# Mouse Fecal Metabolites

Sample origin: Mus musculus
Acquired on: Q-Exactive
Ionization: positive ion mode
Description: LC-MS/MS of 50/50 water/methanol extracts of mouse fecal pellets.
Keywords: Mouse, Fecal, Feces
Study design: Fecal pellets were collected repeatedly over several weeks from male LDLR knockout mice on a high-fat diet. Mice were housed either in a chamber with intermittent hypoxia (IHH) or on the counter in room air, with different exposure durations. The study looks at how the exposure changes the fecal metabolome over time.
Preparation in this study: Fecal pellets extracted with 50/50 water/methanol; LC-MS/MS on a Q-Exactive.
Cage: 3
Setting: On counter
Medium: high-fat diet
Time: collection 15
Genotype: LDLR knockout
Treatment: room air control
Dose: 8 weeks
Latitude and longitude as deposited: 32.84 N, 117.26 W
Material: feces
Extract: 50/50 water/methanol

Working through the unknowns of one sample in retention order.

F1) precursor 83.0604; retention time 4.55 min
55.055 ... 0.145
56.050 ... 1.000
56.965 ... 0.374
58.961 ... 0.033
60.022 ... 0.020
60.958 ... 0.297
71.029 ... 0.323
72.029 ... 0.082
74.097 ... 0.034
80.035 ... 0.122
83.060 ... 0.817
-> Composition C4H7N2+; not identified further. This scan alone may not settle the call.

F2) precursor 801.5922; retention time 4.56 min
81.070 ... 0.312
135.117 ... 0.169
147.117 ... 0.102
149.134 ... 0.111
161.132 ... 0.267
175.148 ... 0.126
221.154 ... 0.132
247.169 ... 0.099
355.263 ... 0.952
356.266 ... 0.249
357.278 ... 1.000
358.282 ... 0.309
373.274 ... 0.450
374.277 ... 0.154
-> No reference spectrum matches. No formula scored well. Small ions: 161.132 C12H17+, 147.117 C11H15+, 135.117 C10H15+, 81.070 C6H9+.

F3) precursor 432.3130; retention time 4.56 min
81.070 ... 0.107 C6H9+
95.086 ... 0.090 C7H11+
107.086 ... 0.093 C8H11+
109.103 ... 0.066 C8H13+
135.117 ... 0.091 C10H15+
137.046 ... 1.000
147.117 ... 0.068 C11H15+
159.119 ... 0.063
161.133 ... 0.068 C12H17+
357.278 ... 0.076 C24H37O2+ loss of C2H5NO2
397.310 ... 0.119
414.301 ... 0.150 C26H40NO3+ loss of H2O
415.321 ... 0.072
432.315 ... 0.070 precursor
-> Ion formula probably C26H42NO4+. This ion alone may not settle the call.

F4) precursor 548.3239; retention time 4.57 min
81.070 ... 0.047 C6H9+
95.085 ... 0.047 C7H11+
109.101 ... 0.047 C8H13+
133.101 ... 0.057 C10H13+
145.101 ... 0.079 C11H13+
159.117 ... 0.093 C12H15+
213.164 ... 0.094 C16H21+
227.179 ... 0.072 C17H23+
241.195 ... 0.070 C18H25+
255.210 ... 0.065 C19H27+
397.310 ... 1.000 C24H45O2S+ loss of C3H5NO6
398.314 ... 0.329
415.321 ... 0.532 C24H47O3S+ loss of C3H3NO5
416.324 ... 0.178
-> C27H50NO8S+; most likely C27H46O8S as [M+NH4]+. No structure assigned.
Candidates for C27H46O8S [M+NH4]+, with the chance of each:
  CC(CCCC(C)C1CCC2C3C(O)CC4CC(OS(=O)(=O)O)CCC4(C)C3CC(O)C12C)C(=O)O (in silico), p=0.10
  none of these, p=0.90

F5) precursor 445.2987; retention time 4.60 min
81.070 ... 0.239 C6H9+
93.070 ... 0.179 C7H9+
95.086 ... 0.278 C7H11+
107.085 ... 0.173 C8H11+
109.101 ... 0.243 C8H13+
133.065 ... 1.000 C9H9O+
149.096 ... 0.402 C10H13O+
150.100 ... 0.243
155.085 ... 0.191 C12H11+
159.119 ... 0.152
173.096 ... 0.170 C12H13O+
427.285 ... 0.661 C27H39O4+ loss of H2O
428.298 ... 0.173
445.302 ... 0.186
-> Ion formula probably C27H41O5+.
Candidates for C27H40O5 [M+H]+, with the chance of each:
  calcitriol 26,23-lactone, C=C1C(=CC=C2CCCC3(C)C2CCC3C(C)CC2CC(C)(O)C(=O)O2)CC(O)CC1O, p=0.11
  none of these, p=0.89

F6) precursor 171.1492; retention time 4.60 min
55.055 ... 0.076 C4H7+ loss of C5H12N2O
67.055 ... 0.044 C5H7+ loss of C4H12N2O
69.070 ... 0.065 C5H9+ loss of C4H10N2O
72.045 ... 0.604 C3H6NO+ loss of C6H13N
83.086 ... 0.169 C6H11+ loss of C3H8N2O
86.097 ... 0.047 C5H12N+ loss of C4H7NO
89.071 ... 0.875 C3H9N2O+ loss of C6H10
109.102 ... 0.054 C8H13+ loss of CH6N2O
122.019 ... 0.073
126.092 ... 0.028
143.086 ... 0.033
148.977 ... 0.071
150.014 ... 0.109
171.149 ... 1.000 precursor
-> [M+H]+ of C9H18N2O; best candidate, uncertain: 3-Cyclohexyl-1,1-dimethylurea, CN(C)C(=O)NC1CCCCC1.
Candidates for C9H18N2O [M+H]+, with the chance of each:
  3-Cyclohexyl-1,1-dimethylurea, CN(C)C(=O)NC1CCCCC1, p=0.62
  none of these, p=0.38

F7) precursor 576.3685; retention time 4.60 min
69.071 ... 0.199 C5H9+
81.071 ... 0.147 C6H9+
85.029 ... 0.147 C4H5O2+
87.045 ... 0.560 C4H7O2+
89.060 ... 0.362 C4H9O2+
95.086 ... 0.163 C7H11+
103.039 ... 1.000 C4H7O3+
121.066 ... 0.161 C8H9O+
131.070 ... 0.252 C6H11O3+
133.066 ... 0.154 C9H9O+
133.086 ... 0.216 C6H13O3+
147.082 ... 0.265
161.098 ... 0.182
175.099 ... 0.139
-> C29H54NO10+; most likely C29H50O10 as [M+NH4]+. No structure assigned. This scan alone may not settle the call.

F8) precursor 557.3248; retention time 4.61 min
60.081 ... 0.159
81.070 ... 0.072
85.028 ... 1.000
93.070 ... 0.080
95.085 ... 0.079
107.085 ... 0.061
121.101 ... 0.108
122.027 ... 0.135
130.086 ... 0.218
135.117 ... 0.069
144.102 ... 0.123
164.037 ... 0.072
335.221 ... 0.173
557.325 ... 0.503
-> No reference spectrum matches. No formula scored well. Small ions: 135.117 C10H15+, 121.101 C9H13+, 107.085 C8H11+, 95.085 C7H11+, 93.070 C7H9+, 85.028 C4H5O2+, 81.070 C6H9+, 60.081 C3H10N+. Often a marker: 85.028 (the acylcarnitine marker); isomers are possible.

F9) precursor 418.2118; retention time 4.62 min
81.070 ... 0.030
95.085 ... 0.023
130.065 ... 1.000 C9H8N+
131.069 ... 0.102
152.071 ... 0.023
229.133 ... 0.138 C14H17N2O+ loss of C11H11NO2
230.137 ... 0.023
271.143 ... 0.026
289.154 ... 0.634 C16H21N2O3+ loss of C9H7N
290.157 ... 0.126
301.154 ... 0.182 C17H21N2O3+ loss of C8H7N
302.157 ... 0.050
399.319 ... 0.039
418.214 ... 0.062 precursor
-> C25H28N3O3+; most likely C25H27N3O3 as [M+H]+. No structure assigned.

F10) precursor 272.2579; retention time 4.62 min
56.050 ... 0.103 C3H6N+
57.070 ... 0.081 C4H9+
67.055 ... 0.114 C5H7+
69.070 ... 0.120 C5H9+
81.070 ... 0.137 C6H9+ loss of C10H25NO2
83.086 ... 0.088 C6H11+ loss of C10H23NO2
93.070 ... 0.079 C7H9+ loss of C9H25NO2
95.086 ... 0.160 C7H11+ loss of C9H23NO2
109.101 ... 0.110 C8H13+ loss of C8H21NO2
224.237 ... 0.164 C15H30N+ loss of CH4O2
236.237 ... 0.111 C16H30N+ loss of 2 H2O
254.247 ... 1.000 C16H32NO+ loss of H2O
255.211 ... 0.095
255.251 ... 0.211
-> Tentatively the lipid SPB 16:1;O2 (C16H33NO2, [M+H]+).

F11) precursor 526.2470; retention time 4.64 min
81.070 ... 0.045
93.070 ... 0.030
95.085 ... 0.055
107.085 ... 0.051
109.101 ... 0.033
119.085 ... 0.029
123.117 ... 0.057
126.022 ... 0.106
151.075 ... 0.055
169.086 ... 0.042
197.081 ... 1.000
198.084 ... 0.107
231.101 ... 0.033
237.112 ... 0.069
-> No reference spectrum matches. No formula scored well. Small ions: 123.117 C9H15+, 107.085 C8H11+, 95.085 C7H11+.

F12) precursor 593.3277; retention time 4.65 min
124.076 ... 0.085 C7H10NO+
126.022 ... 0.032
180.102 ... 1.000 C10H14NO2+
181.105 ... 0.087
303.169 ... 0.441 C17H23N2O3+
304.173 ... 0.081
335.237 ... 0.026
343.165 ... 0.080 C19H23N2O4+
344.172 ... 0.167
345.176 ... 0.040
410.305 ... 0.039
428.317 ... 0.036
468.259 ... 0.033
593.327 ... 0.031 precursor
-> [M+H]+ of C33H44N4O6; best candidate, uncertain: Urobilinogen, CCC1=C(C)C(Cc2[nH]c(Cc3[nH]c(CC4NC(=O)C(C)=C4CC)c(C)c3CCC(=O)O)c(CCC(=O)O)c2C)NC1=O.
Candidates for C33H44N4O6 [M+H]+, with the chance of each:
  Urobilinogen, CCC1=C(C)C(Cc2[nH]c(Cc3[nH]c(CC4NC(=O)C(C)=C4CC)c(C)c3CCC(=O)O)c(CCC(=O)O)c2C)NC1=O, p=0.59
  CCC1=C(C)C(Cc2[nH]c(Cc3[nH]c(CC4NC(=O)C(CC)=C4C)c(C)c3CCC(=O)O)c(CCC(=O)O)c2C)NC1=O, p=0.09
  none of these, p=0.32

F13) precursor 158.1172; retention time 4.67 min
55.935 ... 0.285
56.050 ... 0.197 C3H6N+ loss of C5H10O2
69.070 ... 0.189 C5H9+ loss of C3H7NO2
70.065 ... 0.119 C4H8N+ loss of C4H8O2
86.096 ... 0.449 C5H12N+ loss of C3H4O2
102.055 ... 0.177 C4H8NO2+ loss of C4H8
112.076 ... 0.100 C6H10NO+ loss of C2H6O
112.112 ... 1.000 C7H14N+ loss of CH2O2
125.003 ... 0.160
128.951 ... 0.319
135.947 ... 0.132
146.961 ... 0.223
153.956 ... 0.107
158.120 ... 0.189
-> C8H16NO2+; most likely C8H15NO2 as [M+H]+. No structure assigned.

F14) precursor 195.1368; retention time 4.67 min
57.070 ... 0.585 C4H9+ loss of C8H10O2
58.066 ... 0.324
81.070 ... 0.288 C6H9+ loss of C6H10O2
95.085 ... 0.438 C7H11+ loss of C5H8O2
109.101 ... 0.582 C8H13+ loss of C4H6O2
111.082 ... 0.190 C7H11O+ loss of C5H8O
113.965 ... 0.178
125.096 ... 0.201 C8H13O+ loss of C4H6O
135.044 ... 1.000
135.117 ... 0.255 C10H15+ loss of C2H4O2
136.049 ... 0.238
139.077 ... 0.240
149.132 ... 0.365 C11H17+ loss of CH2O2
167.145 ... 0.209
-> Composition C12H19O2+; not identified further.

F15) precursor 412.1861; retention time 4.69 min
81.070 ... 0.056 C6H9+
95.085 ... 0.058 C7H11+
145.078 ... 0.078
159.117 ... 0.050 C12H15+
178.125 ... 0.050
278.128 ... 0.073 C17H16N3O+ loss of C5H10O4
301.156 ... 0.059 C17H21N2O3+ loss of C5H5NO2
304.144 ... 0.103 C19H18N3O+ loss of C3H8O4
319.167 ... 0.307 C17H23N2O4+ loss of C5H3NO
320.172 ... 0.111
348.170 ... 0.165 C21H22N3O2+ loss of CH2O2 + H2O
394.176 ... 1.000 C22H24N3O4+ loss of H2O
395.179 ... 0.280
395.293 ... 0.075
-> C22H26N3O5+; most likely C22H25N3O5 as [M+H]+. No structure assigned.

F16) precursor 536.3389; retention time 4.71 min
81.070 ... 0.050 C6H9+
86.096 ... 0.149 C5H12N+
95.085 ... 0.045 C7H11+
104.107 ... 0.422 C5H14NO+
107.085 ... 0.054 C8H11+
113.060 ... 0.049 C6H9O2+
131.070 ... 0.044 C6H11O3+
159.117 ... 0.059 C12H15+
184.073 ... 1.000 C5H15NO4P+
185.077 ... 0.066
253.199 ... 0.048
353.246 ... 0.110
371.258 ... 0.104
536.338 ... 0.054 precursor
-> Tentatively the lipid LPC 18:2;O (C26H50NO8P, [M+H]+).

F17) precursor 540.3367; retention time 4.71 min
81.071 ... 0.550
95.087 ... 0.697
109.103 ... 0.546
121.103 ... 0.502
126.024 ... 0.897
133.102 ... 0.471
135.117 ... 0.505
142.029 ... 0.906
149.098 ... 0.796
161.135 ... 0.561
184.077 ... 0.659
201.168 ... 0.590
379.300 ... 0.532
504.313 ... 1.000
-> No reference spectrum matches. No formula scored well. Neutral losses: 2 H2O to 504.313. Small ions: 135.117 C10H15+, 133.102 C10H13+, 95.087 C7H11+, 81.071 C6H9+.

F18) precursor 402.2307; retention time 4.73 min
67.055 ... 0.181 C5H7+
81.070 ... 0.267 C6H9+
93.070 ... 0.191 C7H9+
95.085 ... 0.267 C7H11+
107.086 ... 0.169 C8H11+
109.101 ... 0.160 C8H13+
121.101 ... 0.346 C9H13+
126.022 ... 0.641 C2H8NO3S+
133.101 ... 0.124 C10H13+
135.117 ... 0.251 C10H15+
147.117 ... 0.115 C11H15+
277.215 ... 1.000 C18H29O2+ loss of C2H7NO3S
278.219 ... 0.228
402.230 ... 0.207 precursor
-> Tentatively the lipid FA 18:3;O amide of taurine (C20H35NO5S, [M+H]+).

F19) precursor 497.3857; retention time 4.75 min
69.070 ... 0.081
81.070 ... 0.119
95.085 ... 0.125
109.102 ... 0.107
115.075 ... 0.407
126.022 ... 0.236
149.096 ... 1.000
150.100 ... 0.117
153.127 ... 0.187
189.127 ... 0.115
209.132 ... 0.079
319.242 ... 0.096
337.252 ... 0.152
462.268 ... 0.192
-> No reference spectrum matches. No formula scored well. Small ions: 109.102 C8H13+, 95.085 C7H11+, 81.070 C6H9+, 69.070 C5H9+.

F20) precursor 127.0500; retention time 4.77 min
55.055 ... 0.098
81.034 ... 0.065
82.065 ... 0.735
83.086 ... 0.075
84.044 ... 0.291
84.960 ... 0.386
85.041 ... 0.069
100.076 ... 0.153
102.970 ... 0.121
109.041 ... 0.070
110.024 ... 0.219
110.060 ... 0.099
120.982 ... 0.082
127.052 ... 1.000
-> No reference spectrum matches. No formula scored well. Neutral losses: NH3 to 110.024, HNCO to 84.044. Small ions: 110.024 C5H4NO2+, 85.041 C3H5N2O+, 84.044 C4H6NO+, 81.034 C5H5O+, 55.055 C4H7+. Often a marker: 84.044 (glutamate or glutamine fragment); isomers are possible.

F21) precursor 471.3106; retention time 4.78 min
71.086 ... 0.672 C5H11+
81.070 ... 0.728 C6H9+
95.085 ... 0.904 C7H11+
99.080 ... 0.479 C6H11O+
107.087 ... 0.602 C8H11+
109.101 ... 0.923 C8H13+
121.101 ... 0.626 C9H13+
147.117 ... 0.730 C11H15+
149.096 ... 0.955 C10H13O+
157.103 ... 0.554
159.117 ... 0.640 C12H15+
173.133 ... 0.620 C13H17+
199.149 ... 0.504 C15H19+
299.205 ... 1.000
-> Composition C29H43O5+; not identified further.

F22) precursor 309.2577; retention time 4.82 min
95.085 ... 0.058 C7H11+
107.085 ... 0.065 C8H11+
145.101 ... 0.446 C11H13+ loss of C12H20
146.104 ... 0.062
147.117 ... 0.075 C11H15+ loss of C12H18
149.132 ... 0.182 C11H17+ loss of C12H16
159.117 ... 0.056 C12H15+ loss of C11H18
161.132 ... 0.057 C12H17+ loss of C11H16
199.148 ... 0.083 C15H19+ loss of C8H14
201.164 ... 0.095 C15H21+ loss of C8H12
213.164 ... 0.073 C16H21+ loss of C7H12
215.179 ... 0.090 C16H23+ loss of C7H10
227.179 ... 0.071 C17H23+ loss of C6H10
309.257 ... 1.000 precursor
-> Ion formula probably C23H33+.

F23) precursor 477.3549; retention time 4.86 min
69.071 ... 0.066 C5H9+
81.070 ... 0.131 C6H9+
90.055 ... 0.060
95.085 ... 0.118 C7H11+
107.086 ... 0.065 C8H11+
109.101 ... 0.122 C8H13+
119.086 ... 0.178 C9H11+
121.103 ... 0.065
123.118 ... 0.075
135.082 ... 0.076
149.096 ... 1.000 C10H13O+
165.091 ... 0.291 C10H13O2+
179.071 ... 0.061 C10H11O3+
442.332 ... 0.084
-> C29H49O5+; most likely C29H48O5 as [M+H]+. No structure assigned.
Candidates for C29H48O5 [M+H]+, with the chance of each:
  CC1=C(C)C(=O)C(CCC(C)(O)CCCC(C)CCCC(C)CCCC(C)C(=O)O)=C(C)C1=O, p=0.11
  Cc1c(C)c2c(c(C)c1O)CCC(C)(CCCC(C)CCCC(C)(O)CCCC(C)C(=O)O)O2 (in silico), p=0.07
  none of these, p=0.82

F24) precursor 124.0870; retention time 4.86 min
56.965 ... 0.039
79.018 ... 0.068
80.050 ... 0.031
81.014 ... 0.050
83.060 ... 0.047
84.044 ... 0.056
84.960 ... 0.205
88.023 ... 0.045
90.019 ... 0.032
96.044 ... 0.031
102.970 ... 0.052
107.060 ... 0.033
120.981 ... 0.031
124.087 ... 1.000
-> Composition C6H10N3+; not identified further. This scan alone may not settle the call.

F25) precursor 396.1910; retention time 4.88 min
81.070 ... 0.054 C6H9+
95.085 ... 0.053 C7H11+
107.049 ... 0.046 C7H7O+
107.087 ... 0.049 C8H11+
119.086 ... 1.000 C9H11+
120.090 ... 0.055
271.120 ... 0.047
272.127 ... 0.143 C16H18NO3+ loss of C6H8N2O
304.143 ... 0.059 C19H18N3O+ loss of C3H8O3
318.159 ... 0.058 C20H20N3O+ loss of C2H6O3
319.167 ... 0.108
378.135 ... 0.048
378.181 ... 0.991 C22H24N3O3+ loss of H2O
379.184 ... 0.311
-> Ion formula probably C22H26N3O4+.

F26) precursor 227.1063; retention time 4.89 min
91.054 ... 0.207 C7H7+ loss of C8H8O2
103.054 ... 0.049 C8H7+ loss of C7H8O2
117.070 ... 0.383 C9H9+ loss of C6H6O2
121.065 ... 0.181 C8H9O+ loss of C7H6O
123.044 ... 0.062 C7H7O2+ loss of C8H8
129.070 ... 0.072 C10H9+ loss of C5H6O2
131.086 ... 0.066 C10H11+ loss of C5H4O2
135.044 ... 0.074 C8H7O2+ loss of C7H8
143.086 ... 0.098 C11H11+ loss of C4H4O2
149.060 ... 0.303 C9H9O2+ loss of C6H6
167.085 ... 0.098 C13H11+ loss of C2H4O2
195.080 ... 0.059 C14H11O+ loss of CH4O
212.083 ... 0.063
227.107 ... 1.000 precursor
-> [M+H]+ of C15H14O2; best candidate, uncertain: Pinosylvin methyl ether, COc1cc(O)cc(C=Cc2ccccc2)c1.
Candidates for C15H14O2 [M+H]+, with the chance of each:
  Pinosylvin methyl ether, COc1cc(O)cc(C=Cc2ccccc2)c1, p=0.65
  C=C1C(OC)=CC(=O)C1C=Cc1ccccc1, p=0.04
  5-methoxy-2-[(E)-2-phenylethenyl]phenol, COc1ccc(C=Cc2ccccc2)c(O)c1, p=0.03
  none of these, p=0.28

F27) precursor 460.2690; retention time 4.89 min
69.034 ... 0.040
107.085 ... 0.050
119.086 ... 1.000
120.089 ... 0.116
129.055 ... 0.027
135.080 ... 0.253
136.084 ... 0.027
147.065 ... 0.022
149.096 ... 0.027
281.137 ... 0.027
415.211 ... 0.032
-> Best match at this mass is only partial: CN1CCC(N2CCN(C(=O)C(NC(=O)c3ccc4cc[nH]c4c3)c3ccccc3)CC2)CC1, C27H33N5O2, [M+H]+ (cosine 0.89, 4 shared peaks). No formula scored well. Small ions: 119.086 C9H11+.

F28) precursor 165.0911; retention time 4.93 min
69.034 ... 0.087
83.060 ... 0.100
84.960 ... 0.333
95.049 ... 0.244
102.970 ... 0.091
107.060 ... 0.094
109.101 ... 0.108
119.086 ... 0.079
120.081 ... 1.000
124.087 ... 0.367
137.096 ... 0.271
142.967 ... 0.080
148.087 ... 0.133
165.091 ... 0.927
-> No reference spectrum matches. No formula scored well. Neutral losses: CO to 137.096. Small ions: 120.081 C8H10N+, 119.086 C9H11+, 109.101 C8H13+. Often a marker: 120.081 (phenylalanine immonium); isomers are possible.

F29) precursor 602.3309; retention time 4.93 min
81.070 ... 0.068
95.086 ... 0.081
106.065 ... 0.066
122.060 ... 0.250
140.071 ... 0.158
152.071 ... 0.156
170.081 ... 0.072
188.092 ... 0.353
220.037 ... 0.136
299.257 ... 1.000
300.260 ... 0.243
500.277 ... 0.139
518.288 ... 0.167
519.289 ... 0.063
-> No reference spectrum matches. Tentative formulas, best first: C26H53NO12P+ (score 0.09, explains 97%). Small ions: 106.065 C7H8N+, 95.086 C7H11+, 81.070 C6H9+.
